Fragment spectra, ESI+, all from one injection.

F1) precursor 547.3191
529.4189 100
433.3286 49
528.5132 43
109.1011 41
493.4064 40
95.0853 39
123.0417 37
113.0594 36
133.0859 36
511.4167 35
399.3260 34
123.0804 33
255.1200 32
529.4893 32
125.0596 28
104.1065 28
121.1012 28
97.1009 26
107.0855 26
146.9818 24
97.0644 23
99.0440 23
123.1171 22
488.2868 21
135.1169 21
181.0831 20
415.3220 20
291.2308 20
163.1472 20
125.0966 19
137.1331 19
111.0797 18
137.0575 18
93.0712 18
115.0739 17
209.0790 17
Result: Fragments with one fitting formula: 137.1331 C10H17+, 135.1169 C10H15+, 133.0859 C6H13O3+, 125.0966 C8H13O+, 125.0596 C7H9O2+, 123.1171 C9H15+, 123.0804 C8H11O+, 121.1012 C9H13+, 109.1011 C8H13+, 107.0855 C8H11+, 104.1065 C5H14NO+, 99.0440 C5H7O2+, 97.1009 C7H13+, 95.0853 C7H11+. RT 516 s.

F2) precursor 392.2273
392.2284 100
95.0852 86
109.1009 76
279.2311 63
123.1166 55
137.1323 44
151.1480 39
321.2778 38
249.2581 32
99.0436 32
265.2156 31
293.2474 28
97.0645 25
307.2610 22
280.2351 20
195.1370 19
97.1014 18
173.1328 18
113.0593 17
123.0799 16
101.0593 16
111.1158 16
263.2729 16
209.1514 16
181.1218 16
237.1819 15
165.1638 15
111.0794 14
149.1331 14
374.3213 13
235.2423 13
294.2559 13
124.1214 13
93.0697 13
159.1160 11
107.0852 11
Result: Tentative composition C18H34NO8+. The call may need more than this one scan. RT 517 s.
Fragment ions: 93.0697 C7H9+ | 95.0852 C7H11+ | 97.0645 C6H9O+ | 97.1014 C7H13+ | 99.0436 C5H7O2+ | 101.0593 C5H9O2+ | 107.0852 C8H11+ | 109.1009 C8H13+ | 111.0794 C7H11O+ | 111.1158 C8H15+ | 113.0593 C6H9O2+ | 123.0799 C8H11O+ | 123.1166 C9H15+ | 137.1323 C10H17+ | 149.1331 C11H17+ | 151.1480 C11H19+ | 159.1160 C12H15+ | 165.1638 C12H21+ | 173.1328 C13H17+ | 181.1218 C11H17O2+ | 195.1370 C12H19O2+ | 265.2156 C17H29O2+ | 392.2284 C18H34NO8+ (precursor)

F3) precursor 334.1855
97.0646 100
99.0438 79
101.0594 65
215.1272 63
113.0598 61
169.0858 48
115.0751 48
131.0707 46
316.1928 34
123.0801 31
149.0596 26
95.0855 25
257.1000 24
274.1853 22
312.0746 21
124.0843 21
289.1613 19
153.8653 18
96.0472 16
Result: Ion C15H28NO7+, likely [M+NH4]+ of C15H24O7; structure open. A better scan would help confirm this. RT 521 s.
Fragment ions: 95.0855 C7H11+ | 97.0646 C6H9O+ | 99.0438 C5H7O2+ | 101.0594 C5H9O2+ | 113.0598 C6H9O2+ | 115.0751 C6H11O2+ | 123.0801 C8H11O+ | 131.0707 C6H11O3+ | 149.0596 C9H9O2+ | 169.0858 C9H13O3+ | 215.1272 C11H19O4+

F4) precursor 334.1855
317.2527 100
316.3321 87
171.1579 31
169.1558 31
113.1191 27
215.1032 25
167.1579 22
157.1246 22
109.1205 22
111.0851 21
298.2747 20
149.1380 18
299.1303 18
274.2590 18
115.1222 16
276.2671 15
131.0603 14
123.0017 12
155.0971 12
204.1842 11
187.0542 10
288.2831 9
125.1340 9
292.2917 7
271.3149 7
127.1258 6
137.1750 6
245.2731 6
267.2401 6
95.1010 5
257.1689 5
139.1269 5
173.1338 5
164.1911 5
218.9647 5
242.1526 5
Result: Composition C15H28NO7+; not identified further. A better scan would help confirm this. RT 521 s.

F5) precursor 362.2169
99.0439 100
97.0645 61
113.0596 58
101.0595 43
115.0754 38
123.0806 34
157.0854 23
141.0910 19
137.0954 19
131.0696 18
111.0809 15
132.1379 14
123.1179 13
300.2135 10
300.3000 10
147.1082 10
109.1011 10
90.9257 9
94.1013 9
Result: Ion C17H32NO7+, likely [M+NH4]+ of C17H28O7; structure open. RT 522 s.
Fragment ions: 97.0645 C6H9O+ | 99.0439 C5H7O2+ | 101.0595 C5H9O2+ | 109.1011 C8H13+ | 111.0809 C7H11O+ | 113.0596 C6H9O2+ | 115.0754 C6H11O2+ | 123.0806 C8H11O+ | 131.0696 C6H11O3+ | 137.0954 C9H13O+ | 141.0910 C8H13O2+ | 157.0854 C8H13O3+

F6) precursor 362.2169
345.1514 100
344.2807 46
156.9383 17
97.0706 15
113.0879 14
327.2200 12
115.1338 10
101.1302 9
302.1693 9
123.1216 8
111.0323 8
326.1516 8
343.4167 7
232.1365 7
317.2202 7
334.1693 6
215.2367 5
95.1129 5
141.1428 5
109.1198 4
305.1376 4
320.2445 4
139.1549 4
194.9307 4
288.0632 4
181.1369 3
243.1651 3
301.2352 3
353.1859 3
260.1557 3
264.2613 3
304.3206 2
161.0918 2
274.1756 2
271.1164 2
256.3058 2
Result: Composition C17H32NO7+; not identified further. A better scan would help confirm this. RT 522 s.

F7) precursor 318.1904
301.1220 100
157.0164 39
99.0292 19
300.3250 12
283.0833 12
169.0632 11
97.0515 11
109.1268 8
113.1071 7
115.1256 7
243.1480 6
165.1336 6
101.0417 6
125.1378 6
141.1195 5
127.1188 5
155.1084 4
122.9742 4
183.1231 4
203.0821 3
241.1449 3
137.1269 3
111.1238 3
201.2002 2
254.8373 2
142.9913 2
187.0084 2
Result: Composition C15H28NO6+; not identified further. A better scan would help confirm this. Some main peaks are unassigned, so the spectrum may be mixed. RT 523 s.

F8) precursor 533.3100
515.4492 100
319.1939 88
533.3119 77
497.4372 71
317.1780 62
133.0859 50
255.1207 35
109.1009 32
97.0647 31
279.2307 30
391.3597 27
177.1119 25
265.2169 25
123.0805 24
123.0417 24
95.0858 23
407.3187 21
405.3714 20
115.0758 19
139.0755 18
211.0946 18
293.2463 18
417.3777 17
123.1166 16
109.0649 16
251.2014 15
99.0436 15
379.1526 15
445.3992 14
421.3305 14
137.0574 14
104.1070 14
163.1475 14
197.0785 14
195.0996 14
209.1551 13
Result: Tentative composition C30H45O8+. A better scan would help confirm this. RT 530 s.

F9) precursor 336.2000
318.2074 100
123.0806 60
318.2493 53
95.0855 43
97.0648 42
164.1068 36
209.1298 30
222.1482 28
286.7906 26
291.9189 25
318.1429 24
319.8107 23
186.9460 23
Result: Fragments with one fitting formula: 164.1068 C10H14NO+, 123.0806 C8H11O+, 97.0648 C6H9O+, 95.0855 C7H11+. RT 531 s.

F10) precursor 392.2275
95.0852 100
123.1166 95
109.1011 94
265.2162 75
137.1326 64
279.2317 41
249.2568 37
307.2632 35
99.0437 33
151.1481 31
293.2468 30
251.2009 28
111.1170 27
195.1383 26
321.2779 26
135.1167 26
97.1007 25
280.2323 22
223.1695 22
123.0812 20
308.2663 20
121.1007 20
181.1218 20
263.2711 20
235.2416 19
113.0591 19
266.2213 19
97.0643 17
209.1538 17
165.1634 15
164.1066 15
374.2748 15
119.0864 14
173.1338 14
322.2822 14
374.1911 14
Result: Tentative composition C18H34NO8+. The call may need more than this one scan. RT 532 s.
Fragment ions: 95.0852 C7H11+ | 97.0643 C6H9O+ | 97.1007 C7H13+ | 99.0437 C5H7O2+ | 109.1011 C8H13+ | 111.1170 C8H15+ | 113.0591 C6H9O2+ | 121.1007 C9H13+ | 123.0812 C8H11O+ | 123.1166 C9H15+ | 135.1167 C10H15+ | 137.1326 C10H17+ | 151.1481 C11H19+ | 164.1066 C10H14NO+ | 165.1634 C12H21+ | 181.1218 C11H17O2+ | 195.1383 C12H19O2+ | 209.1538 C13H21O2+ | 223.1695 C14H23O2+ | 251.2009 C16H27O2+ | 265.2162 C17H29O2+

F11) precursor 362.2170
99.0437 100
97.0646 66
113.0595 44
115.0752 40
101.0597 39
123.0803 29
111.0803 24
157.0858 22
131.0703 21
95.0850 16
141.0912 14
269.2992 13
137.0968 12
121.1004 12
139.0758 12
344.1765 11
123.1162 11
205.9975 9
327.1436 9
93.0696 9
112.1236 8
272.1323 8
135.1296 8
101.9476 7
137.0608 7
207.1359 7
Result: Ion C17H32NO7+, likely [M+NH4]+ of C17H28O7; structure open. RT 535 s.
Fragment ions: 93.0696 C7H9+ | 95.0850 C7H11+ | 97.0646 C6H9O+ | 99.0437 C5H7O2+ | 101.0597 C5H9O2+ | 111.0803 C7H11O+ | 113.0595 C6H9O2+ | 115.0752 C6H11O2+ | 121.1004 C9H13+ | 123.0803 C8H11O+ | 123.1162 C9H15+ | 131.0703 C6H11O3+ | 137.0968 C9H13O+ | 139.0758 C8H11O2+ | 141.0912 C8H13O2+ | 157.0858 C8H13O3+

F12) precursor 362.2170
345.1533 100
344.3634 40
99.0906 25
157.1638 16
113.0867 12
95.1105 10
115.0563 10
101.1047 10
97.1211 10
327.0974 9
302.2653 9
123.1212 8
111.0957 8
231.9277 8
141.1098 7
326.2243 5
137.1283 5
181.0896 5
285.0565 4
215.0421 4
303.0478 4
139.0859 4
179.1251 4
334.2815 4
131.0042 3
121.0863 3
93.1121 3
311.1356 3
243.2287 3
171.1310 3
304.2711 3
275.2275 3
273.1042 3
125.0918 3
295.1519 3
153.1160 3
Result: Composition C17H32NO7+; not identified further. A better scan would help confirm this. RT 536 s.

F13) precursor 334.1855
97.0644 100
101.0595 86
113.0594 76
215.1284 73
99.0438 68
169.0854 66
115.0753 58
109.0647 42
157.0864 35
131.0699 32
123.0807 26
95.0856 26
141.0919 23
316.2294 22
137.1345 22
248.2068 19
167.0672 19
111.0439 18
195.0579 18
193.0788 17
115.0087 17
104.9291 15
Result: Tentative composition C15H28NO7+. The call may need more than this one scan. RT 537 s.
Fragment ions: 95.0856 C7H11+ | 97.0644 C6H9O+ | 99.0438 C5H7O2+ | 101.0595 C5H9O2+ | 109.0647 C7H9O+ | 111.0439 C6H7O2+ | 113.0594 C6H9O2+ | 115.0753 C6H11O2+ | 123.0807 C8H11O+ | 131.0699 C6H11O3+ | 157.0864 C8H13O3+ | 169.0854 C9H13O3+ | 215.1284 C11H19O4+

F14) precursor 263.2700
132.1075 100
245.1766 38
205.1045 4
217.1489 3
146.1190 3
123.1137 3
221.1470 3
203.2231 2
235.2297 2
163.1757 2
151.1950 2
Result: Tentative composition C14H35N2O2+. A better scan would help confirm this. Some main peaks are unassigned, so the spectrum may be mixed. RT 540 s.

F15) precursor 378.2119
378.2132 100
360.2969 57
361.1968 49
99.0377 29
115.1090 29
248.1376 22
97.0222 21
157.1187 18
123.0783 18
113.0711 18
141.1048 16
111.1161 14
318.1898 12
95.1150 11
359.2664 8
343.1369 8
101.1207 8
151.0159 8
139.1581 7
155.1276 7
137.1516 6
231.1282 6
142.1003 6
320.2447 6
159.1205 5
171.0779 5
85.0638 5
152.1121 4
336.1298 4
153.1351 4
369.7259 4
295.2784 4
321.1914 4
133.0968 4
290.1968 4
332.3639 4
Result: Fragments with one fitting formula: 133.0968 C5H13N2O2+, 113.0711 C5H9N2O+, 111.1161 C8H15+. RT 543 s.

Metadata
Sample origin: Homo sapiens
MS platform: LTQ Velos ETD
Sample: material: blood plasma; method: LC-MS/MS lipidomics, positive mode
Data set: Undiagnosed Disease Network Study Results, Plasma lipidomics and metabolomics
